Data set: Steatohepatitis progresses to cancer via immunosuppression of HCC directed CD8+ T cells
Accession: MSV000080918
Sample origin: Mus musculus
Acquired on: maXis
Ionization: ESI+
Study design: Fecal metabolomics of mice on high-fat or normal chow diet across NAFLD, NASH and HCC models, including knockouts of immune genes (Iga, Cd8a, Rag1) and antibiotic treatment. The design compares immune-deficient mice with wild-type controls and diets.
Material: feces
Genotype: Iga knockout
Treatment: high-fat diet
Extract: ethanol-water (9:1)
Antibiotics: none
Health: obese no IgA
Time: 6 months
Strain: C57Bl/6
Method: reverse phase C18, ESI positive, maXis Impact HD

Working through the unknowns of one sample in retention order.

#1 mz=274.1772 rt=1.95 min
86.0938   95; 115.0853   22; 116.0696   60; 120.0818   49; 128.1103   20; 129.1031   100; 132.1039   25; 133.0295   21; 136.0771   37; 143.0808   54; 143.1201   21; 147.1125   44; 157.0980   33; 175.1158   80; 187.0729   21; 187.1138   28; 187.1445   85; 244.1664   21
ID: Best ion formula, uncertain: C12H24N3O4+.

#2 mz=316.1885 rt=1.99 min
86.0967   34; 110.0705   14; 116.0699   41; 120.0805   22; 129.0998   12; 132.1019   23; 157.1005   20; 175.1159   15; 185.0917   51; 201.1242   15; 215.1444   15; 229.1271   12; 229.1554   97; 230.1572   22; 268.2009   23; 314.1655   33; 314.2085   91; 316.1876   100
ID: Ion formula C14H26N3O5+; adduct and structure open. A better scan would help confirm this. Confidence 0.91.
Possible structures for C14H25N3O5 [M+H]+ (probability): Thr-Val-Pro, CC(C)C(NC(=O)C(N)C(C)O)C(=O)N1CCCC1C(=O)O 0.16; Ser-Leu-Pro, CC(C)CC(NC(=O)C(N)CO)C(=O)N1CCCC1C(=O)O 0.10; Leu-Ser-Pro, CC(C)CC(N)C(=O)NC(CO)C(=O)N1CCCC1C(=O)O 0.09; Ser-Ile-Pro, CCC(C)C(NC(=O)C(N)CO)C(=O)N1CCCC1C(=O)O 0.08; Ile-Ser-Pro, CCC(C)C(N)C(=O)NC(CO)C(=O)N1CCCC1C(=O)O 0.03; not listed 0.54
Fragment ions: 86.0967 = C5H12N+; 110.0705 = C5H8N3+; 116.0699 = C5H10NO2+; 120.0805 = C8H10N+; 132.1019 = C6H14NO2+; 157.1005 = C12H13+; 185.0917 = C8H13N2O3+; 201.1242 = C9H17N2O3+; 229.1554 = C11H21N2O3+; 316.1876 = C14H26N3O5+ (precursor)

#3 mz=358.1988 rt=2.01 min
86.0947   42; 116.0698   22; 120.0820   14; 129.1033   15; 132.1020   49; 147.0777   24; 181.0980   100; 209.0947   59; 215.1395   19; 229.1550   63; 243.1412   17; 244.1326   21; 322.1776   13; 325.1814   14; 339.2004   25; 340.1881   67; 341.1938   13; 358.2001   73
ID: Likely formula C16H27N3O6 ([M+H]+, ion C16H28N3O6+). Confidence 0.82.
Fragment ions: 116.0698 = C5H10NO2+; 129.1033 = C6H13N2O+; 132.1020 = C6H14NO2+; 181.0980 = C9H13N2O2+; 209.0947 = C13H11N3+•; 215.1395 = C10H19N2O3+; 229.1550 = C11H21N2O3+; 244.1326 = C15H18NO2+; 322.1776 = C16H24N3O4+; 340.1881 = C16H26N3O5+; 358.2001 = C16H28N3O6+ (precursor)

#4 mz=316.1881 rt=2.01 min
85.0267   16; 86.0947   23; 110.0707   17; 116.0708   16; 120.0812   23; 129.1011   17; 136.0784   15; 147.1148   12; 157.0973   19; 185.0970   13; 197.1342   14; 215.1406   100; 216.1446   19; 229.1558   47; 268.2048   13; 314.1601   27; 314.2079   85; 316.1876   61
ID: Likely formula C14H25N3O5 ([M+H]+, ion C14H26N3O5+). A better scan would help confirm this. Confidence 0.76.
Possible structures for C14H25N3O5 [M+H]+ (probability): Thr-Val-Pro, CC(C)C(NC(=O)C(N)C(C)O)C(=O)N1CCCC1C(=O)O 0.19; Ser-Leu-Pro, CC(C)CC(NC(=O)C(N)CO)C(=O)N1CCCC1C(=O)O 0.09; Ser-Ile-Pro, CCC(C)C(NC(=O)C(N)CO)C(=O)N1CCCC1C(=O)O 0.07; Leu-Ser-Pro, CC(C)CC(N)C(=O)NC(CO)C(=O)N1CCCC1C(=O)O 0.06; not listed 0.59
Fragment ions: 110.0707 = C5H8N3+; 116.0708 = C5H10NO2+; 120.0812 = C8H10N+; 157.0973 = C7H13N2O2+; 185.0970 = C13H13O+; 215.1406 = C13H17N3+•; 229.1558 = C11H21N2O3+; 316.1876 = C14H26N3O5+ (precursor)

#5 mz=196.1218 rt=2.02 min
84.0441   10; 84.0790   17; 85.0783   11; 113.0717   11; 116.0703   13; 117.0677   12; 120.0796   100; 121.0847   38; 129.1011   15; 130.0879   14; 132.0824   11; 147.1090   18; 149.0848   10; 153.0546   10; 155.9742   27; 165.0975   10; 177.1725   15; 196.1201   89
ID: Small ions: 113.0717 C5H9N2O+.

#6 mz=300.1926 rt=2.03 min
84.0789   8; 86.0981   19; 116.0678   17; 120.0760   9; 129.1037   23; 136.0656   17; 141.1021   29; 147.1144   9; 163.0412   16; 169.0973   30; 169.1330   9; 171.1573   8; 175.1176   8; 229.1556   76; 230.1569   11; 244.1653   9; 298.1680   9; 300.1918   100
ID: Likely formula C14H25N3O4 ([M+H]+, ion C14H26N3O4+). A better scan would help confirm this. Confidence 0.75.
Possible structures for C14H25N3O4 [M+H]+ (probability): Ala-Pro-Ile, CCC(C)C(NC(=O)C1CCCN1C(=O)C(C)N)C(=O)O 0.25; Ala-Pro-Leu, CC(C)CC(NC(=O)C1CCCN1C(=O)C(C)N)C(=O)O 0.11; Pro-Ala-Ile, CCC(C)C(NC(=O)C(C)NC(=O)C1CCCN1)C(=O)O 0.05; not listed 0.59
Fragment ions: 120.0760 = C3H10N3O2+; 141.1021 = C7H13N2O+; 169.0973 = C8H13N2O2+; 169.1330 = C9H17N2O+; 229.1556 = C11H21N2O3+; 244.1653 = C11H22N3O3+; 300.1918 = C14H26N3O4+ (precursor)

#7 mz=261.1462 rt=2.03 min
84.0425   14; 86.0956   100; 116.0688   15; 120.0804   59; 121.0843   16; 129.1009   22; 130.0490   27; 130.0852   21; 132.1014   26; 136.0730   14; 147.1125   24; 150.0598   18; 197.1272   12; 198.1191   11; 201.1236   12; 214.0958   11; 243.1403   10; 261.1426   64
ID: Tentatively gamma-Glutamylleucine, CC(C)CC(NC(=O)CCC(N)C(=O)O)C(=O)O or a related isomer (C11H20N2O5, [M+H]+). A better scan would help confirm this. Confidence 0.54.
Possible structures for C11H20N2O5 [M+H]+ (probability): gamma-Glutamylleucine, CC(C)CC(NC(=O)CCC(N)C(=O)O)C(=O)O 0.39; gamma-Glu-Ile, CCC(C)C(NC(=O)CCC(N)C(=O)O)C(=O)O 0.19; 2-[[(4S)-4-amino-4-carboxybutanoyl]amino]hexanoic acid, CCCCC(NC(=O)CCC(N)C(=O)O)C(=O)O 0.03; Glu-Leu, CC(C)CC(NC(=O)C(N)CCC(=O)O)C(=O)O 0.03; not listed 0.36
Fragment ions: 86.0956 = C5H12N+; 120.0804 = C8H10N+; 130.0490 = C5H8NO3+; 130.0852 = C6H12NO2+; 132.1014 = C6H14NO2+; 147.1125 = C6H15N2O2+; 197.1272 = C10H17N2O2+; 201.1236 = C9H17N2O3+; 214.0958 = C9H14N2O4+•; 261.1426 = C11H21N2O5+ (precursor)

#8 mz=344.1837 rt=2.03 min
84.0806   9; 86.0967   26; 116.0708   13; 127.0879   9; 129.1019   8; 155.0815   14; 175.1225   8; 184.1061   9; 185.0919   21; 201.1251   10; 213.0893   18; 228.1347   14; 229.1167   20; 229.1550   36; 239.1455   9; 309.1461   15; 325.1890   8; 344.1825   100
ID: Best ion formula, uncertain: C15H26N3O6+. A better scan would help confirm this. Confidence 0.74.
Fragment ions: 84.0806 = C5H10N+; 86.0967 = C5H12N+; 116.0708 = C5H10NO2+; 129.1019 = C6H13N2O+; 155.0815 = C7H11N2O2+; 175.1225 = C11H15N2+; 185.0919 = C8H13N2O3+; 201.1251 = C12H15N3+•; 213.0893 = C12H11N3O+•; 228.1347 = C10H18N3O3+; 229.1550 = C11H21N2O3+; 309.1461 = C15H21N2O5+; 344.1825 = C15H26N3O6+ (precursor)

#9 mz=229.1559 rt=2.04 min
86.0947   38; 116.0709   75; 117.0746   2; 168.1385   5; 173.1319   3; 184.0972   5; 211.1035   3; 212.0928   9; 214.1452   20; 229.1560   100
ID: Likely formula C11H20N2O3 ([M+H]+, ion C11H21N2O3+). Likely class: Carboxylic acids and derivatives. A better scan would help confirm this. Confidence 0.93.
Possible structures for C11H20N2O3 [M+H]+ (probability): H-Ile-Pro-OH, CCC(C)C(N)C(=O)N1CCCC1C(=O)O 0.08; Leucylproline, CC(C)CC(N)C(=O)N1CCCC1C(=O)O 0.06; 1-[(2S)-2-aminohexanoyl]pyrrolidine-2-carboxylic acid, CCCCC(N)C(=O)N1CCCC1C(=O)O 0.03; not listed 0.83
Fragment ions: 116.0709 = C5H10NO2+; 168.1385 = C10H18NO+; 184.0972 = C9H14NO3+; 229.1560 = C11H21N2O3+ (precursor)

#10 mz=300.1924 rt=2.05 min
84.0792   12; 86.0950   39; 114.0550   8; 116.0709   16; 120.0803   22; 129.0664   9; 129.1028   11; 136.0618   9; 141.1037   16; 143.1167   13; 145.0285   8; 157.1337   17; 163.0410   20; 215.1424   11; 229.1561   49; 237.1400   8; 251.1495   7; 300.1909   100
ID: Ion formula C14H26N3O4+; adduct and structure open. A better scan would help confirm this.

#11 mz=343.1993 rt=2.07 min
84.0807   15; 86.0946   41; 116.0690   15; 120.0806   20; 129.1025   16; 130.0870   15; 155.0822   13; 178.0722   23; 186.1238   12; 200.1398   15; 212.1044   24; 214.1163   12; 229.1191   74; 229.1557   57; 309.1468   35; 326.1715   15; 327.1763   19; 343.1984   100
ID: Best ion formula, uncertain: C15H27N4O5+. A better scan would help confirm this. Confidence 0.67.
Possible structures for C15H26N4O5 [M+H]+ (probability): Asn-Pro-Ile, CCC(C)C(NC(=O)C1CCCN1C(=O)C(N)CC(N)=O)C(=O)O 0.13; Asn-Pro-Leu, CC(C)CC(NC(=O)C1CCCN1C(=O)C(N)CC(N)=O)C(=O)O 0.03; not listed 0.84
Fragment ions: 84.0807 = C5H10N+; 120.0806 = C8H10N+; 129.1025 = C6H13N2O+; 130.0870 = C6H12NO2+; 155.0822 = C7H11N2O2+; 178.0722 = C6H12NO5+; 186.1238 = C8H16N3O2+; 200.1398 = C9H18N3O2+; 229.1191 = C10H17N2O4+; 229.1557 = C11H21N2O3+; 326.1715 = C15H24N3O5+; 343.1984 = C15H27N4O5+ (precursor)

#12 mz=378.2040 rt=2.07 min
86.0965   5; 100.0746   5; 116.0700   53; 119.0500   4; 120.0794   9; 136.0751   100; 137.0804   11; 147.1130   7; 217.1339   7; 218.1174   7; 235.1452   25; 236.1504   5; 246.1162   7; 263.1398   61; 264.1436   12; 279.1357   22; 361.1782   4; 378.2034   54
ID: Tentatively Val-Tyr-Pro, CC(C)C(N)C(=O)NC(Cc1ccc(O)cc1)C(=O)N1CCCC1C(=O)O or a related isomer (C19H27N3O5, [M+H]+). Confidence 0.52.
Possible structures for C19H27N3O5 [M+H]+ (probability): Val-Tyr-Pro, CC(C)C(N)C(=O)NC(Cc1ccc(O)cc1)C(=O)N1CCCC1C(=O)O 0.13; NCCCCC(=O)NC(Cc1ccc(O)cc1)C(=O)N1CCCC1C(=O)O (in silico) 0.11; Tyr-Val-Pro, CC(C)C(NC(=O)C(N)Cc1ccc(O)cc1)C(=O)N1CCCC1C(=O)O 0.07; not listed 0.69
Fragment ions: 86.0965 = C5H12N+; 116.0700 = C5H10NO2+; 119.0500 = C8H7O+; 136.0751 = C8H10NO+; 147.1130 = C6H15N2O2+; 217.1339 = C13H17N2O+; 218.1174 = C13H16NO2+; 235.1452 = C13H19N2O2+; 263.1398 = C14H19N2O3+; 279.1357 = C14H19N2O4+; 378.2034 = C19H28N3O5+ (precursor)

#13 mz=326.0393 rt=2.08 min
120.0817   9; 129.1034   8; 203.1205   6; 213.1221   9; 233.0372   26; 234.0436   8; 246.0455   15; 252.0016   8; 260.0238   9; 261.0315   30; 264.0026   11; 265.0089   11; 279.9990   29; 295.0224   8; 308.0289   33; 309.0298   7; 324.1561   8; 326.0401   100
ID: Likely Urothion, CSc1c(C(O)CO)sc2nc3nc(N)[nH]c(=O)c3nc12 (C11H11N5O3S2, [M+H]+). Confidence 0.75.
Possible structures for C11H11N5O3S2 [M+H]+ (probability): Urothion, CSc1c(C(O)CO)sc2nc3nc(N)[nH]c(=O)c3nc12 0.75; not listed 0.25
Fragment ions: 120.0817 = C8H10N+; 234.0436 = C9H8N5OS+; 246.0455 = C10H8N5OS+; 252.0016 = C8H6N5OS2+; 260.0238 = C10H6N5O2S+; 261.0315 = C10H7N5O2S+•; 308.0289 = C11H10N5O2S2+; 326.0401 = C11H12N5O3S2+ (precursor)

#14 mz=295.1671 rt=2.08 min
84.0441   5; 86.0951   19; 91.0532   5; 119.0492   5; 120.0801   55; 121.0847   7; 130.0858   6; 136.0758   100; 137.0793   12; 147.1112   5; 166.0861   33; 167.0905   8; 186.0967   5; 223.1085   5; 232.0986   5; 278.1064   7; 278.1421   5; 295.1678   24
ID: Likely H-Tyr-Leu-OH, CC(C)CC(NC(=O)C(N)Cc1ccc(O)cc1)C(=O)O or a close isomer (C15H22N2O4, [M+H]+). Confidence 0.83.
Possible structures for C15H22N2O4 [M+H]+ (probability): H-Tyr-Ile-OH, CCC(C)C(NC(=O)C(N)Cc1ccc(O)cc1)C(=O)O 0.14; H-Tyr-Leu-OH, CC(C)CC(NC(=O)C(N)Cc1ccc(O)cc1)C(=O)O 0.13; not listed 0.73
Fragment ions: 84.0441 = C4H6NO+; 91.0532 = C7H7+; 119.0492 = C8H7O+; 120.0801 = C8H10N+; 130.0858 = C6H12NO2+; 136.0758 = C8H10NO+; 166.0861 = C9H12NO2+; 223.1085 = C11H15N2O3+; 295.1678 = C15H23N2O4+ (precursor)

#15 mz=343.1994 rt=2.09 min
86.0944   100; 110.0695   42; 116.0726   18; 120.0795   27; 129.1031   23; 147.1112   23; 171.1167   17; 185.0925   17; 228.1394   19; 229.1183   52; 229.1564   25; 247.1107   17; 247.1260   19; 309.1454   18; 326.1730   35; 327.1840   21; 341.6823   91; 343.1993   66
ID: Best ion formula, uncertain: C15H27N4O5+. A better scan would help confirm this.

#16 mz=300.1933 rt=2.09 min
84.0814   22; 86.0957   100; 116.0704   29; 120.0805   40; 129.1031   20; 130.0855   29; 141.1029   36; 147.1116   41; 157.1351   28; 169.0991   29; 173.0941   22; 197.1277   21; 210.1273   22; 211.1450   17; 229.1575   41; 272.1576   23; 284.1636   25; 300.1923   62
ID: Likely formula C14H25N3O4 ([M+H]+, ion C14H26N3O4+). A better scan would help confirm this. Confidence 0.76.
Possible structures for C14H25N3O4 [M+H]+ (probability): Ala-Pro-Ile, CCC(C)C(NC(=O)C1CCCN1C(=O)C(C)N)C(=O)O 0.25; Ala-Pro-Leu, CC(C)CC(NC(=O)C1CCCN1C(=O)C(C)N)C(=O)O 0.07; not listed 0.68
Fragment ions: 84.0814 = C5H10N+; 86.0957 = C5H12N+; 116.0704 = C5H10NO2+; 120.0805 = C8H10N+; 129.1031 = C6H13N2O+; 130.0855 = C6H12NO2+; 141.1029 = C7H13N2O+; 197.1277 = C10H17N2O2+; 211.1450 = C11H19N2O2+; 229.1575 = C14H19N3+•; 300.1923 = C14H26N3O4+ (precursor)

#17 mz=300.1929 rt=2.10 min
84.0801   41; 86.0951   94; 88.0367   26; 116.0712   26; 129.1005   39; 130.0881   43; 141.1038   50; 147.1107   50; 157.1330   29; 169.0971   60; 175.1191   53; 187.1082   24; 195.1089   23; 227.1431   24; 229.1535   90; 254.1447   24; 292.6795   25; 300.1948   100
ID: Small ions: 116.0712 C5H10NO2+, 84.0801 C5H10N+. Commonly read as 84.0801 (lysine or pipecolate immonium), though other structures fit.

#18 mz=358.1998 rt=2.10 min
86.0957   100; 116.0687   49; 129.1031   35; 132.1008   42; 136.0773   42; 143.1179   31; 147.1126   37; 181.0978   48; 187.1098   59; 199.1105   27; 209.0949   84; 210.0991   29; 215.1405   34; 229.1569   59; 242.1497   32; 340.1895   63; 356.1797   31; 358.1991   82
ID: Best ion formula, uncertain: C16H28N3O6+. A better scan would help confirm this. Confidence 0.89.
Possible structures for C16H27N3O6 [M+H]+ (probability): Pro-Glu-Ile, CCC(C)C(NC(=O)C(CCC(=O)O)NC(=O)C1CCCN1)C(=O)O 0.13; not listed 0.87
Fragment ions: 86.0957 = C5H12N+; 129.1031 = C6H13N2O+; 143.1179 = C7H15N2O+; 147.1126 = C6H15N2O2+; 181.0978 = C9H13N2O2+; 187.1098 = C11H13N3+•; 199.1105 = C14H15O+; 215.1405 = C10H19N2O3+; 229.1569 = C14H19N3+•; 242.1497 = C11H20N3O3+; 358.1991 = C16H28N3O6+ (precursor)

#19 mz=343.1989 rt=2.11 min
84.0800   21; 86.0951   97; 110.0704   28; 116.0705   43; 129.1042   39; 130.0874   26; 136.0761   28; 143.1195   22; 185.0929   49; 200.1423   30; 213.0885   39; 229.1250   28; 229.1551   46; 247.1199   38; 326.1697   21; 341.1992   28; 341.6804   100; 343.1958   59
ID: Best ion formula, uncertain: C15H27N4O5+. A better scan would help confirm this. Confidence 0.76.
Possible structures for C15H26N4O5 [M+H]+ (probability): Asn-Pro-Ile, CCC(C)C(NC(=O)C1CCCN1C(=O)C(N)CC(N)=O)C(=O)O 0.10; not listed 0.90
Fragment ions: 84.0800 = C5H10N+; 110.0704 = C5H8N3+; 116.0705 = C5H10NO2+; 136.0761 = C8H10NO+; 185.0929 = C8H13N2O3+; 200.1423 = C14H18N+; 213.0885 = C9H13N2O4+; 229.1551 = C11H21N2O3+; 247.1199 = C12H15N4O2+; 326.1697 = C15H24N3O5+; 343.1958 = C15H27N4O5+ (precursor)

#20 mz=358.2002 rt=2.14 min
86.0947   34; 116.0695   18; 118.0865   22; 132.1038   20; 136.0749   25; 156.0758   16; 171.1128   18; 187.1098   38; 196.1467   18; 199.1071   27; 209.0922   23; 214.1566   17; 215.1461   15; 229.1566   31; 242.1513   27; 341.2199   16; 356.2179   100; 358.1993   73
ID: Best ion formula, uncertain: C16H28N3O6+. A better scan would help confirm this. Confidence 0.70.
Possible structures for C16H27N3O6 [M+H]+ (probability): Glu-Pro-Leu, CC(C)CC(NC(=O)C1CCCN1C(=O)C(N)CCC(=O)O)C(=O)O 0.06; Glu-Pro-Ile, CCC(C)C(NC(=O)C1CCCN1C(=O)C(N)CCC(=O)O)C(=O)O 0.05; Pro-Glu-Ile, CCC(C)C(NC(=O)C(CCC(=O)O)NC(=O)C1CCCN1)C(=O)O 0.04; Glu-Leu-Pro, CC(C)CC(NC(=O)C(N)CCC(=O)O)C(=O)N1CCCC1C(=O)O 0.04; not listed 0.81
Fragment ions: 118.0865 = C5H12NO2+; 136.0749 = C8H10NO+; 156.0758 = C6H10N3O2+; 171.1128 = C8H15N2O2+; 187.1098 = C11H13N3+•; 199.1071 = C9H15N2O3+; 209.0922 = C10H13N2O3+; 229.1566 = C14H19N3+•; 358.1993 = C16H28N3O6+ (precursor)

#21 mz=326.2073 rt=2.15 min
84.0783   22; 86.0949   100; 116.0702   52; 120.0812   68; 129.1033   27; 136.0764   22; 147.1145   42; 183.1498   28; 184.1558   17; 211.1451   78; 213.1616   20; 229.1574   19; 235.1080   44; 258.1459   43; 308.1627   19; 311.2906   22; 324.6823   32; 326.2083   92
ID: Best ion formula, uncertain: C16H28N3O4+. A better scan would help confirm this.

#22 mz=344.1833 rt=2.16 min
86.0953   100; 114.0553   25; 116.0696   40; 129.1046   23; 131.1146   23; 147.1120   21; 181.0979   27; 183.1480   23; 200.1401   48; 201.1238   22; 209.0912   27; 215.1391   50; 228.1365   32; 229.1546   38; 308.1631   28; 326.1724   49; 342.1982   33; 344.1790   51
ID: Losses from the precursor: H2O to 326.1724, 2 H2O to 308.1631, C5H7NO3 to 215.1391. Small ions: 147.1120 C6H15N2O2+, 116.0696 C5H10NO2+, 114.0553 C5H8NO2+.

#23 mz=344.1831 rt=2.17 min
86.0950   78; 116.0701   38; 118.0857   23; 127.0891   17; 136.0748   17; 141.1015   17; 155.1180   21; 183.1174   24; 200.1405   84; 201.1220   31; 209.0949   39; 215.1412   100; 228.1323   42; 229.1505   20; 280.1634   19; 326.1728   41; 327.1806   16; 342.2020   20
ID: Best ion formula, uncertain: C15H26N3O6+. A better scan would help confirm this. Confidence 0.79.
Fragment ions: 116.0701 = C5H10NO2+; 118.0857 = C5H12NO2+; 136.0748 = C8H10NO+; 141.1015 = C7H13N2O+; 155.1180 = C8H15N2O+; 183.1174 = C14H15+; 209.0949 = C13H11N3+•; 215.1412 = C13H17N3+•; 326.1728 = C15H24N3O5+; 327.1806 = C15H25N3O5+•

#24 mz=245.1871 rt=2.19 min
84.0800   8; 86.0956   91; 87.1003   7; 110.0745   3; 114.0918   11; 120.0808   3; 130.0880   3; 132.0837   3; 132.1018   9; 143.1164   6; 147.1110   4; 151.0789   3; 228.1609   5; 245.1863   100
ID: Likely H-Ile-Leu-OH, CCC(C)C(N)C(=O)NC(CC(C)C)C(=O)O or a close isomer (C12H24N2O3, [M+H]+). Likely class: Carboxylic acids and derivatives. Confidence 0.76.
Possible structures for C12H24N2O3 [M+H]+ (probability): Leucylleucine, CC(C)CC(N)C(=O)NC(CC(C)C)C(=O)O 0.30; H-Leu-Ile-OH, CCC(C)C(NC(=O)C(N)CC(C)C)C(=O)O 0.08; H-Ile-Leu-OH, CCC(C)C(N)C(=O)NC(CC(C)C)C(=O)O 0.06; Isoleucylisoleucine, CCC(C)C(N)C(=O)NC(C(=O)O)C(C)CC 0.04; not listed 0.52
Fragment ions: 84.0800 = C5H10N+; 86.0956 = C5H12N+; 114.0918 = C6H12NO+; 132.1018 = C6H14NO2+; 228.1609 = C12H22NO3+; 245.1863 = C12H25N2O3+ (precursor)

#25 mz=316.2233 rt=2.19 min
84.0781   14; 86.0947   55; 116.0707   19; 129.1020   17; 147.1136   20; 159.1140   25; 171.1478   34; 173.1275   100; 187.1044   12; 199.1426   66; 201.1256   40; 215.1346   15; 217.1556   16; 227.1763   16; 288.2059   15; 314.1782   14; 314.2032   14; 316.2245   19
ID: Best ion formula, uncertain: C15H30N3O4+. A better scan would help confirm this.
